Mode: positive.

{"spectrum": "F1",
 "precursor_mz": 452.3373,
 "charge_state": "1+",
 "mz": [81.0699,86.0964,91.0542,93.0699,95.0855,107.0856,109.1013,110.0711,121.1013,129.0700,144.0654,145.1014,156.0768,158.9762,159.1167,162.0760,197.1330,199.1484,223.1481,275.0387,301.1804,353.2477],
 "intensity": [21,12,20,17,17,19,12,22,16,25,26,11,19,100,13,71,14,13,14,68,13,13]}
Best ion formula, uncertain: C26H46NO5+. This ion alone may not settle the call. (p = 0.51). RT = 3.7 min.
Peak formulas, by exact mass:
  353.2477: C24H33O2+ (C2H13NO3 lost)
  223.1481: C17H19+
  199.1484: C15H19+
  197.1330: C15H17+
  162.0760: C6H12NO4+
  159.1167: C12H15+
  145.1014: C11H13+
  144.0654: C6H10NO3+
  129.0700: C10H9+
  121.1013: C9H13+
  109.1013: C8H13+
  107.0856: C8H11+
  95.0855: C7H11+
  93.0699: C7H9+
  91.0542: C7H7+
  86.0964: C5H12N+
  81.0699: C6H9+

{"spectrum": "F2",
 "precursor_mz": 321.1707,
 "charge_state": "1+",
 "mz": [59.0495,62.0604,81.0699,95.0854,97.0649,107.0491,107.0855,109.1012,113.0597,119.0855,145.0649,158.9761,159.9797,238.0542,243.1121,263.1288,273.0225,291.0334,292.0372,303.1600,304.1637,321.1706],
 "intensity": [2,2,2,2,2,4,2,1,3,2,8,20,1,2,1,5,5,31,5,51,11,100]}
C19H21N4O+; most likely C19H20N4O as [M+H]+. No structure assigned. (p = 0.70). RT = 3.7 min.
Peak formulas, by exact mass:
  321.1706: C19H21N4O+ (precursor)
  303.1600: C19H19N4+ (H2O lost)
  263.1288: C16H15N4+ (C3H6O lost)
  145.0649: C10H9O+ (C9H12N4 lost)
  107.0855: C8H11+
  107.0491: C7H7O+
  81.0699: C6H9+
  62.0604: C2H8NO+
  59.0495: C3H7O+

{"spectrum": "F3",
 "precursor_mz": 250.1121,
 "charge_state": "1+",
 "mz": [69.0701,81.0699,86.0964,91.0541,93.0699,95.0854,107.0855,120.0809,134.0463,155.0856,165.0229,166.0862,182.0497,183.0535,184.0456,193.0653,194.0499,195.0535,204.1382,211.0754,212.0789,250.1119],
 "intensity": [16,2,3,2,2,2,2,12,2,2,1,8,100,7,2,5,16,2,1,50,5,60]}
Tentatively N-(3-methylbut-2-enyl)-2-methylsulfanyl-7H-purin-6-amine, CSc1nc(NCC=C(C)C)c2[nH]cnc2n1 (C11H15N5S, [M+H]+). (p = 0.57). RT = 3.8 min.
Peak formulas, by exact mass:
  250.1119: C11H16N5S+ (precursor)
  194.0499: C7H8N5S+ (C4H8 lost)
  182.0497: C6H8N5S+ (C5H8 lost)
  120.0809: C8H10N+ (C3H6N4S lost)
  69.0701: C5H9+ (C6H7N5S lost)
Ranked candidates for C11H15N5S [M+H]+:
  N-(3-methylbut-2-enyl)-2-methylsulfanyl-7H-purin-6-amine, CSc1nc(NCC=C(C)C)c2[nH]cnc2n1 0.57
  not listed 0.43

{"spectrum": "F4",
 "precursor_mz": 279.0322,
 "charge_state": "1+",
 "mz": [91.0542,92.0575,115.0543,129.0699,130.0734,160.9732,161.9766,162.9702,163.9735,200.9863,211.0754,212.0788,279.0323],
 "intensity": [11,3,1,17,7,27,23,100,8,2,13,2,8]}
Fragments with one fitting formula: 129.0699 C10H9+, 91.0542 C7H7+. Tentative formulas, best first: C13H9ClFN2O2+ (47% of fragment height). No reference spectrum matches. RT = 3.8 min

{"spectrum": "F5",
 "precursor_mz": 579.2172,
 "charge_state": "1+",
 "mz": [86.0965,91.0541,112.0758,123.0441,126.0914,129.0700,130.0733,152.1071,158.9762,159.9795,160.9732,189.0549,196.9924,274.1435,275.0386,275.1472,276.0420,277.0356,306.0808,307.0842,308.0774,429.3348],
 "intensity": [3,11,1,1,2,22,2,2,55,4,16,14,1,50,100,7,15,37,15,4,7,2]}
Fragments with one fitting formula: 129.0700 C10H9+, 91.0541 C7H7+. No confident formula. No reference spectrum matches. RT = 3.9 min

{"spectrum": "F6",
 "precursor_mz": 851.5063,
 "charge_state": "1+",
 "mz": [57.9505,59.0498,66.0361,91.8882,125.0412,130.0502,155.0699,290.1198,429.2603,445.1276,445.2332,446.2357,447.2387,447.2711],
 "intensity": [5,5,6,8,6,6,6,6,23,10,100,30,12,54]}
Ion formula C48H76KO10+; adduct and structure open. This ion alone may not settle the call. RT = 4.1 min

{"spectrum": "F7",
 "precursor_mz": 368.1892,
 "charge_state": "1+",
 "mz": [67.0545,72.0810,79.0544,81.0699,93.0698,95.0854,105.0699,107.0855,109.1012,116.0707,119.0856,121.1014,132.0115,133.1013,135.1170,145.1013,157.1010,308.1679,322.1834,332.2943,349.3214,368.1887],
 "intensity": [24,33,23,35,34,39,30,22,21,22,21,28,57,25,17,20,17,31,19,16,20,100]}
C19H30NO4S+; most likely C19H29NO4S as [M+H]+. No structure assigned. This scan alone may not settle the call. (p = 0.72). RT = 4.1 min.
Peak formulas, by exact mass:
  368.1887: C19H30NO4S+ (precursor)
  322.1834: C18H28NO2S+ (CH2O2 lost)
  308.1679: C17H26NO2S+ (C2H4O2 lost)
  157.1010: C12H13+
  145.1013: C11H13+
  135.1170: C10H15+
  133.1013: C10H13+
  132.0115: C4H6NO2S+
  121.1014: C9H13+
  119.0856: C9H11+
  116.0707: C5H10NO2+
  109.1012: C8H13+
  107.0855: C8H11+
  105.0699: C8H9+
  95.0854: C7H11+
  93.0698: C7H9+
  81.0699: C6H9+
  79.0544: C6H7+
  72.0810: C4H10N+
  67.0545: C5H7+

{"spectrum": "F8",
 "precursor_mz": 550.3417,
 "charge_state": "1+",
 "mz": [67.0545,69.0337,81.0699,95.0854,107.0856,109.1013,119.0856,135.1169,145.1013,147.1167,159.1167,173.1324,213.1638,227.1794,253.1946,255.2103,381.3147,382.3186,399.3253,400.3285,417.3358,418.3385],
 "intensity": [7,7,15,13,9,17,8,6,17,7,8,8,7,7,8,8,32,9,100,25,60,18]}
Ion formula C27H52NO8S+; adduct and structure open. RT = 4.1 min

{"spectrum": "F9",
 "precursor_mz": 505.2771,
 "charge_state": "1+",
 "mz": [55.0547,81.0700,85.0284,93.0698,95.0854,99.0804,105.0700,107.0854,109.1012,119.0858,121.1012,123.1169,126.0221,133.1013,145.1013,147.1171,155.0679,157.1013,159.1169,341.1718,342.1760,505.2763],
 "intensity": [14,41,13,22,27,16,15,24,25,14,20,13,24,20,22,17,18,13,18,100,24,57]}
Best ion formula, uncertain: C26H42NaO8+. (p = 0.78). RT = 4.1 min.
Peak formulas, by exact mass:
  505.2763: C26H42NaO8+ (precursor)
  341.1718: C19H26NaO4+ (C7H16O4 lost)
  159.1169: C12H15+
  157.1013: C12H13+
  155.0679: C6H12NaO3+
  147.1171: C11H15+
  145.1013: C11H13+
  133.1013: C10H13+
  123.1169: C9H15+
  121.1012: C9H13+
  119.0858: C9H11+
  109.1012: C8H13+
  107.0854: C8H11+
  105.0700: C8H9+
  99.0804: C6H11O+
  95.0854: C7H11+
  93.0698: C7H9+
  85.0284: C4H5O2+
  81.0700: C6H9+
  55.0547: C4H7+

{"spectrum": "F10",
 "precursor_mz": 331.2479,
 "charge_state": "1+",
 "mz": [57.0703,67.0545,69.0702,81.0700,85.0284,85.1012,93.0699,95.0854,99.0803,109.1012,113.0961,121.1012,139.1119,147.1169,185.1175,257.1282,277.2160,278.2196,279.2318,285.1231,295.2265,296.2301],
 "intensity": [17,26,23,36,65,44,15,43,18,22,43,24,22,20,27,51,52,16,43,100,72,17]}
C18H35O5+; most likely C18H34O5 as [M+H]+. No structure assigned. (p = 0.90). RT = 4.2 min.
Peak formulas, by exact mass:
  295.2265: C18H31O3+ (2 H2O lost)
  277.2160: C18H29O2+ (3 H2O lost)
  185.1175: C10H17O3+ (C8H18O2 lost)
  147.1169: C11H15+ (C7H20O5 lost)
  139.1119: C9H15O+ (C9H20O4 lost)
  121.1012: C9H13+
  113.0961: C7H13O+
  109.1012: C8H13+
  99.0803: C6H11O+
  95.0854: C7H11+
  93.0699: C7H9+
  85.1012: C6H13+
  85.0284: C4H5O2+
  81.0700: C6H9+
  69.0702: C5H9+
  67.0545: C5H7+
  57.0703: C4H9+

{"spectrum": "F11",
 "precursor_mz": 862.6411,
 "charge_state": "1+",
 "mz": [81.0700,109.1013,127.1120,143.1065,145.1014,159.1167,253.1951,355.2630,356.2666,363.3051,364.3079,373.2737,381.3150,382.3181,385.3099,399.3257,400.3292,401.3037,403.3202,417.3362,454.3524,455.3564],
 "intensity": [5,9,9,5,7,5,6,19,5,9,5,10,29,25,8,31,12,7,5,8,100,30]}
Fragments with one fitting formula: 159.1167 C12H15+, 145.1014 C11H13+, 127.1120 C8H15O+, 109.1013 C8H13+, 81.0700 C6H9+. No confident formula. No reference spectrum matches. RT = 4.3 min

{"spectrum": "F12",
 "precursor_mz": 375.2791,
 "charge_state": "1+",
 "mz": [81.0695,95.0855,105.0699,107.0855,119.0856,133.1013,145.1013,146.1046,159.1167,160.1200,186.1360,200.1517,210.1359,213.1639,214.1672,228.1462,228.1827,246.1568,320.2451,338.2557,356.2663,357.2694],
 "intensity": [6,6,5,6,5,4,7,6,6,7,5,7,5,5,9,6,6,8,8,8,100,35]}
Fragments with one fitting formula: 159.1167 C12H15+, 145.1013 C11H13+, 119.0856 C9H11+, 107.0855 C8H11+, 95.0855 C7H11+, 81.0695 C6H9+. No confident formula. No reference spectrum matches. RT = 4.3 min

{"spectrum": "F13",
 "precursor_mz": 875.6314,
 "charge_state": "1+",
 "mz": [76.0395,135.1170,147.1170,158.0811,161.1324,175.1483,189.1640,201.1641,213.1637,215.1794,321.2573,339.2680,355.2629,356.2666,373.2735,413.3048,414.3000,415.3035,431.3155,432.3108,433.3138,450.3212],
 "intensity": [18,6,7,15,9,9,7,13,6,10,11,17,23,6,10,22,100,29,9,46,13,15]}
Fragments with one fitting formula: 161.1324 C12H17+, 158.0811 C7H12NO3+, 147.1170 C11H15+, 135.1170 C10H15+, 76.0395 C2H6NO2+. No confident formula. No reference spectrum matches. RT = 4.3 min

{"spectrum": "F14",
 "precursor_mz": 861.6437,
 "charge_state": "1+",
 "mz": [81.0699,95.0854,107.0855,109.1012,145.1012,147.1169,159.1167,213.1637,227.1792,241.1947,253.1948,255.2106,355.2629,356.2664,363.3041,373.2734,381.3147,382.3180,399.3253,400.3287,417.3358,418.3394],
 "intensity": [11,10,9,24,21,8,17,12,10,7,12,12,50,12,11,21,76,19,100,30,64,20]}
Fragments with one fitting formula: 159.1167 C12H15+, 147.1169 C11H15+, 145.1012 C11H13+, 109.1012 C8H13+, 107.0855 C8H11+, 95.0854 C7H11+, 81.0699 C6H9+. No confident formula. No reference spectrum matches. RT = 4.3 min

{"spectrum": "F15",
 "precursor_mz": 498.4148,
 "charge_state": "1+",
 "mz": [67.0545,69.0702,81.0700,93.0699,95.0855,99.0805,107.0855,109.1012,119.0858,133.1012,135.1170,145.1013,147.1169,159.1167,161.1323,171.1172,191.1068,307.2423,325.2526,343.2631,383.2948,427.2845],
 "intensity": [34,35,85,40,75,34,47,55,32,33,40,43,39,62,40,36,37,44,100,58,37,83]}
Fragments with one fitting formula: 171.1172 C13H15+, 161.1323 C12H17+, 159.1167 C12H15+, 147.1169 C11H15+, 145.1013 C11H13+, 135.1170 C10H15+, 133.1012 C10H13+, 119.0858 C9H11+, 109.1012 C8H13+, 107.0855 C8H11+, 99.0805 C6H11O+, 95.0855 C7H11+, 93.0699 C7H9+, 81.0700 C6H9+, 69.0702 C5H9+, 67.0545 C5H7+. No confident formula. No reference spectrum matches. RT = 4.4 min

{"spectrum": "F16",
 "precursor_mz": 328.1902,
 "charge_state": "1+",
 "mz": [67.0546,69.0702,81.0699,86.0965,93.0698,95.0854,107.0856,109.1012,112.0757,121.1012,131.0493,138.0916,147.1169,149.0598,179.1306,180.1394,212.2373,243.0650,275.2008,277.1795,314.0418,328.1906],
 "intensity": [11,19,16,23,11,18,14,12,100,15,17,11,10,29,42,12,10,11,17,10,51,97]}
Best ion formula, uncertain: C20H26NO3+. (p = 0.79). RT = 4.4 min.
Peak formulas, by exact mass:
  328.1906: C20H26NO3+ (precursor)
  179.1306: C11H17NO+•
  149.0598: C9H9O2+ (C11H17NO lost)
  147.1169: C11H15+ (C9H11NO3 lost)
  138.0916: C8H12NO+ (C12H14O2 lost)
  131.0493: C9H7O+ (C11H19NO2 lost)
  121.1012: C9H13+
  112.0757: C6H10NO+
  109.1012: C8H13+
  107.0856: C8H11+
  95.0854: C7H11+
  93.0698: C7H9+
  86.0965: C5H12N+
  81.0699: C6H9+
  69.0702: C5H9+
  67.0546: C5H7+

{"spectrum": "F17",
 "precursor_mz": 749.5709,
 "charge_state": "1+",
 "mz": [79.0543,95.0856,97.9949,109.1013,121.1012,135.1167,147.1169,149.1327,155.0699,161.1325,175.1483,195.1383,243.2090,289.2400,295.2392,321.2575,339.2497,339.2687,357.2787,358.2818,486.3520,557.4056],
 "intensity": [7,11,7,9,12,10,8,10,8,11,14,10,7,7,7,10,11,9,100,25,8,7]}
Best ion formula, uncertain: C48H77O6+. (p = 0.79). RT = 4.5 min.
Peak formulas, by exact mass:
  357.2787: C24H37O2+
  339.2687: C24H35O+
  321.2575: C24H33+
  195.1383: C12H19O2+
  175.1483: C13H19+
  161.1325: C12H17+
  155.0699: C8H11O3+
  149.1327: C11H17+
  147.1169: C11H15+
  135.1167: C10H15+
  121.1012: C9H13+
  109.1013: C8H13+
  95.0856: C7H11+
  79.0543: C6H7+

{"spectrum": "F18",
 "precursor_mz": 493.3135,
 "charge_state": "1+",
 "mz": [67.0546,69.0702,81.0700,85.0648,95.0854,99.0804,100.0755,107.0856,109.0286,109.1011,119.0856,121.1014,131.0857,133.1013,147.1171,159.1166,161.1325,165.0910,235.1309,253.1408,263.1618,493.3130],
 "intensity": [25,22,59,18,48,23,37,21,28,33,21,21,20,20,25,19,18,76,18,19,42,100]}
Fragments with one fitting formula: 165.0910 C10H13O2+, 161.1325 C12H17+, 159.1166 C12H15+, 147.1171 C11H15+, 133.1013 C10H13+, 131.0857 C10H11+, 121.1014 C9H13+, 119.0856 C9H11+, 109.1011 C8H13+, 109.0286 C6H5O2+, 107.0856 C8H11+, 100.0755 C5H10NO+, 99.0804 C6H11O+, 95.0854 C7H11+, 85.0648 C5H9O+, 81.0700 C6H9+, 69.0702 C5H9+, 67.0546 C5H7+. No confident formula. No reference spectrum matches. RT = 4.5 min

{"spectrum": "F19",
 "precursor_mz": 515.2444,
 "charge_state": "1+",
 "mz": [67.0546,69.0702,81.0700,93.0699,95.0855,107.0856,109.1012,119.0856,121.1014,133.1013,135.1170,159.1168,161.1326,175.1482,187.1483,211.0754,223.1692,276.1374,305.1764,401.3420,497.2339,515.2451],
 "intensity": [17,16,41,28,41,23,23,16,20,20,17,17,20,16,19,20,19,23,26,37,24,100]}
Losses from the precursor: H2O to 497.2339. Fragments with one fitting formula: 161.1326 C12H17+, 159.1168 C12H15+, 135.1170 C10H15+, 133.1013 C10H13+, 121.1014 C9H13+, 119.0856 C9H11+, 109.1012 C8H13+, 107.0856 C8H11+, 95.0855 C7H11+, 93.0699 C7H9+, 81.0700 C6H9+, 69.0702 C5H9+, 67.0546 C5H7+. No confident formula. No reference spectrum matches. RT = 4.5 min

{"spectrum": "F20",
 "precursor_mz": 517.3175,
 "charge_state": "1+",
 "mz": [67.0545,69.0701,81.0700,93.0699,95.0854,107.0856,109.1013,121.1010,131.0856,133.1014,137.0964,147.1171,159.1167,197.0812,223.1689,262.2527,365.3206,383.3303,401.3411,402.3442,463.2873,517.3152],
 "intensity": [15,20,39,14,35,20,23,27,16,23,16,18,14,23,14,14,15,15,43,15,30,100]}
Losses from the precursor: 3 H2O to 463.2873. Fragments with one fitting formula: 159.1167 C12H15+, 147.1171 C11H15+, 137.0964 C9H13O+, 133.1014 C10H13+, 131.0856 C10H11+, 121.1010 C9H13+, 109.1013 C8H13+, 107.0856 C8H11+, 95.0854 C7H11+, 93.0699 C7H9+, 81.0700 C6H9+, 69.0701 C5H9+, 67.0545 C5H7+. No confident formula. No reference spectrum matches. RT = 4.6 min

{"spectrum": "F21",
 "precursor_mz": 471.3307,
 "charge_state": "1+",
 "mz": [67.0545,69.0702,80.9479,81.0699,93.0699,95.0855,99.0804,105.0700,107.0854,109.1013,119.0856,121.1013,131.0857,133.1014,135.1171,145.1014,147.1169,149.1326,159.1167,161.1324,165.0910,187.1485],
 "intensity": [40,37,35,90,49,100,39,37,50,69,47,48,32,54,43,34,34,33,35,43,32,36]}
Tentative formulas, best first: C26H47O7+ (96% of fragment height). Top candidate: [M+H]+ of C26H46O7. Under C26H47O7+: fragments: 187.1485 C14H19+, 165.0910 C10H13O2+, 161.1324 C12H17+, 159.1167 C12H15+, 149.1326 C11H17+, 147.1169 C11H15+, 145.1014 C11H13+, 135.1171 C10H15+, 133.1014 C10H13+, 131.0857 C10H11+, 121.1013 C9H13+, 119.0856 C9H11+, 109.1013 C8H13+, 107.0854 C8H11+, 105.0700 C8H9+, 99.0804 C6H11O+, 95.0855 C7H11+, 93.0699 C7H9+, 81.0699 C6H9+, 69.0702 C5H9+, 67.0545 C5H7+. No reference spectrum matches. RT = 4.6 min

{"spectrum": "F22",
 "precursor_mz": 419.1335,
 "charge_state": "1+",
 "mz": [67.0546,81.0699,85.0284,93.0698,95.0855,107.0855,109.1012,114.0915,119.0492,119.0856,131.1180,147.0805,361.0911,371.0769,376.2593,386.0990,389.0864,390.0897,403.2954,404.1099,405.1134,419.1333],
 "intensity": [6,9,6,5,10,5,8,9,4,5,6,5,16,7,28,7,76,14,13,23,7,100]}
C21H23O9+; most likely C21H22O9 as [M+H]+. No structure assigned. Class: Flavonoids. (p = 0.85). RT = 4.6 min.
Peak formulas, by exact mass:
  419.1333: C21H23O9+ (precursor)
  404.1099: C20H20O9+•
  389.0864: C19H17O9+ (C2H6 lost)
  371.0769: C19H15O8+ (C2H8O lost)
  361.0911: C18H17O8+ (C3H6O lost)
  147.0805: C10H11O+
  119.0856: C9H11+
  119.0492: C8H7O+
  109.1012: C8H13+
  107.0855: C8H11+
  95.0855: C7H11+
  93.0698: C7H9+
  85.0284: C4H5O2+
  81.0699: C6H9+
  67.0546: C5H7+
Ranked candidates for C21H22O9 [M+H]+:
  Natsudaidain, COc1ccc(-c2oc3c(OC)c(OC)c(OC)c(OC)c3c(=O)c2O)cc1OC 0.10
  8-Hydroxy-3,5,7,3',4',5'-hexamethoxyflavone, COc1cc(-c2oc3c(O)c(OC)cc(OC)c3c(=O)c2OC)cc(OC)c1OC 0.08
  Gardenin A, COc1cc(-c2cc(=O)c3c(O)c(OC)c(OC)c(OC)c3o2)cc(OC)c1OC 0.05
  not listed 0.77

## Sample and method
Organism: Homo sapiens
Instrument: Q Exactive
Sample: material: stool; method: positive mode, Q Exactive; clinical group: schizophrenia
Study: Schizophrenia and aging study
